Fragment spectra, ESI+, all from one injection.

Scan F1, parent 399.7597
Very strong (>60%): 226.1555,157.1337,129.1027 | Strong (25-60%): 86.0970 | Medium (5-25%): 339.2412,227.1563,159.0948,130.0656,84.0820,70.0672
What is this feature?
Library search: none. Formula: undetermined. Small ions: 157.1337 C8H17N2O+, 130.0656 C9H8N+, 129.1027 C6H13N2O+, 86.0970 C5H12N+. Possible markers: 130.0656 (indole methylene), 86.0970 (leucine or isoleucine immonium). tR 3.7 min.

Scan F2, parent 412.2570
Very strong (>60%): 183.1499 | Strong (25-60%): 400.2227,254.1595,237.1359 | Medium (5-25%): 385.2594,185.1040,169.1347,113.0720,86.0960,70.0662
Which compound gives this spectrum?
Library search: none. Formula: undetermined. Small ions: 86.0960 C5H12N+. Possible markers: 86.0960 (leucine or isoleucine immonium). tR 3.7 min.

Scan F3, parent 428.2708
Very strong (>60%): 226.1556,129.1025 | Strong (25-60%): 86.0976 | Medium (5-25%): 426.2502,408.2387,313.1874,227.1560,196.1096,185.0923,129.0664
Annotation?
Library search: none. Formula: undetermined. Small ions: 129.1025 C6H13N2O+. tR 3.8 min.

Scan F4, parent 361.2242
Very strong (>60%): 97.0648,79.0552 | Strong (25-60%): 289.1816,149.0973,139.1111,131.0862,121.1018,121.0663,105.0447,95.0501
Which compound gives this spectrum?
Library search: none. Formula: undetermined. Small ions: 131.0862 C10H11+, 121.1018 C9H13+, 105.0447 C6H5N2+, 97.0648 C6H9O+. tR 3.8 min.

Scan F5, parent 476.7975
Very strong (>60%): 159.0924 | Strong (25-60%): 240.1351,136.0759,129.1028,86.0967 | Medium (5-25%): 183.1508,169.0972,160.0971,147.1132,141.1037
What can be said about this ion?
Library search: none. Formula: undetermined. Small ions: 169.0972 C8H13N2O2+, 147.1132 C6H15N2O2+, 136.0759 C8H10NO+, 129.1028 C6H13N2O+, 86.0967 C5H12N+. Possible markers: 136.0759 (tyrosine immonium), 86.0967 (leucine or isoleucine immonium). tR 3.9 min.

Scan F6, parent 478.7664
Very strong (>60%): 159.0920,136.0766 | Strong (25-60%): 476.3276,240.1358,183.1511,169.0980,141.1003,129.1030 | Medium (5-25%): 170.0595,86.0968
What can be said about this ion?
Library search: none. Formula: undetermined. Small ions: 159.0920 C10H11N2+, 86.0968 C5H12N+. Possible markers: 159.0920 (tryptophan immonium), 86.0968 (leucine or isoleucine immonium). tR 3.9 min.

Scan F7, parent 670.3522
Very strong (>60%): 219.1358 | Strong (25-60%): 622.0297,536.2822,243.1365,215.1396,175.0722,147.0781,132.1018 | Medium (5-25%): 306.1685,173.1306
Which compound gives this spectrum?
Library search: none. Formula: undetermined. Small ions: 132.1018 C6H14NO2+. tR 3.9 min.

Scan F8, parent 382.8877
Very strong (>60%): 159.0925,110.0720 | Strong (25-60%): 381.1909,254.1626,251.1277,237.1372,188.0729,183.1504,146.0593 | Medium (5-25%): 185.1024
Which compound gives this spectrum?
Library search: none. Formula: undetermined. tR 3.9 min.

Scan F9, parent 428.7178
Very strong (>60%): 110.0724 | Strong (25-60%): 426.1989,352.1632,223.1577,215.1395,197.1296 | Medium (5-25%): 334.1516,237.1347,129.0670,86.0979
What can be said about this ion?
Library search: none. Formula: undetermined. tR 3.9 min.

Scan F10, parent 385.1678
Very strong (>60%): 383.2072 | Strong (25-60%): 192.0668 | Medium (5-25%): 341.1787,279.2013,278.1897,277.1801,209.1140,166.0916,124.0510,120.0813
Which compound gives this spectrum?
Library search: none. Formula: undetermined. Losses from the precursor: CO2 to 341.1787. Small ions: 120.0813 C8H10N+. Possible markers: 120.0813 (phenylalanine immonium). tR 4.0 min.

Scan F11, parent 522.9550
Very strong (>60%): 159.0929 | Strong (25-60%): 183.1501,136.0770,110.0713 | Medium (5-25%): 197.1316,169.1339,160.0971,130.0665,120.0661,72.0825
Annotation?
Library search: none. Formula: undetermined. Small ions: 169.1339 C9H17N2O+, 120.0661 C4H10NO3+, 110.0713 C5H8N3+. Possible markers: 110.0713 (histidine immonium). tR 4.1 min.

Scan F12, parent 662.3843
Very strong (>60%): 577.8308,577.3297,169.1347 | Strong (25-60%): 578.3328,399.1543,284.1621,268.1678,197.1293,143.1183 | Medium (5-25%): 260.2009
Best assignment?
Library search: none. Formula: undetermined. Small ions: 143.1183 C7H15N2O+. tR 4.1 min.

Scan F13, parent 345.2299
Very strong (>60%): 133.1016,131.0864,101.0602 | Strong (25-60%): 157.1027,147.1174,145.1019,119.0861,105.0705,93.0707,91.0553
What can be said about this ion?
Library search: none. Formula: undetermined. Small ions: 147.1174 C11H15+, 133.1016 C10H13+, 119.0861 C9H11+, 105.0705 C8H9+, 101.0602 C5H9O2+. tR 4.2 min.

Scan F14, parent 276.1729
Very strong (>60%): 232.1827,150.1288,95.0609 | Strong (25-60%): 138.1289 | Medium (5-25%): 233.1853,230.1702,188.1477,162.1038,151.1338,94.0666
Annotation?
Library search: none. Formula: undetermined. Losses from the precursor: CO2 to 232.1827. Small ions: 95.0609 C5H7N2+. tR 4.2 min.

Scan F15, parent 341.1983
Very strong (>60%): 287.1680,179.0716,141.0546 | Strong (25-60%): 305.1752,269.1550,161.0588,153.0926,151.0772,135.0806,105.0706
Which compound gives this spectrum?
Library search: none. Formula: undetermined. Small ions: 141.0546 C7H9O3+, 135.0806 C9H11O+, 105.0706 C8H9+. tR 4.3 min.

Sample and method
Source given for the study: food metagenome
MS platform: maXis
Material: food and beverage
Extract: ethanol
Method: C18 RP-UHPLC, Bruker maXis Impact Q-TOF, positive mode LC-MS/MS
Data set: Global Foodomics dataset 3500
